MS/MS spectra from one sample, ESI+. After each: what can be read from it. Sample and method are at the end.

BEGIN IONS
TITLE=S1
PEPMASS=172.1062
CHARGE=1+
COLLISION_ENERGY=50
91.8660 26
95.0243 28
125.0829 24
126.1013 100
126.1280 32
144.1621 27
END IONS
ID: Losses from the precursor: CH2O2 to 126.1013. No formula scored well. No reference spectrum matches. Retention 1134 s.

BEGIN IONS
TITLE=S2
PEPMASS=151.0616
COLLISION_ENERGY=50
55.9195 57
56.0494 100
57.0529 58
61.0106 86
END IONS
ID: The ion is C5H12NO2S+. The selected precursor is its M+1 isotope peak. Retention 1096 s.

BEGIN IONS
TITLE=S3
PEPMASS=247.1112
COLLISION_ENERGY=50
70.0651 100 C4H8N+
79.4814 12
169.2681 14
218.3627 14
228.4028 26
END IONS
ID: Likely formula C10H18N2O3S ([M+H]+, ion C10H19N2O3S+). This scan alone may not settle the call. The spectrum may be mixed. Retention 1136 s.

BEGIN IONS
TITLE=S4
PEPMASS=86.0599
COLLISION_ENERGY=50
41.0385 29 C3H5+
42.0339 8 C2H4N+
43.0542 27 C3H7+
44.0494 100 C2H6N+
57.0573 5
58.0652 4 C3H8N+
69.0334 3
69.0699 47
86.0603 11 C4H8NO+ precursor
END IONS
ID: Likely formula C4H7NO ([M+H]+, ion C4H8NO+). The spectrum may be mixed. Retention 1107 s.
Chance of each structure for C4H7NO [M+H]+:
- 0.10 pyrrolidin-3-one, O=C1CCNC1
- 0.03 2-methylazetidin-3-one, CC1NCC1=O
- 0.87 other

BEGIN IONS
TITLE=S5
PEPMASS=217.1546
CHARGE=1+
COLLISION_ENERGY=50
55.0543 6 C4H7+
61.4222 5
70.0652 14 C4H8N+
72.0807 100 C4H10N+
94.8132 5
120.1869 5
150.8038 6
END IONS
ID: Likely formula C10H20N2O3 ([M+H]+, ion C10H21N2O3+). Retention 1141 s.
Chance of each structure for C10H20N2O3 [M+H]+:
- 0.15 Valylvaline, CC(C)C(N)C(=O)NC(C(=O)O)C(C)C
- 0.85 other

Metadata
Organism: Escherichia coli
MS platform: Thermo Orbitrap Exploris 240
Dose: 4x MIC
Strain: clinical isolate
Time: 2 h
Material: culture supernatant
Project: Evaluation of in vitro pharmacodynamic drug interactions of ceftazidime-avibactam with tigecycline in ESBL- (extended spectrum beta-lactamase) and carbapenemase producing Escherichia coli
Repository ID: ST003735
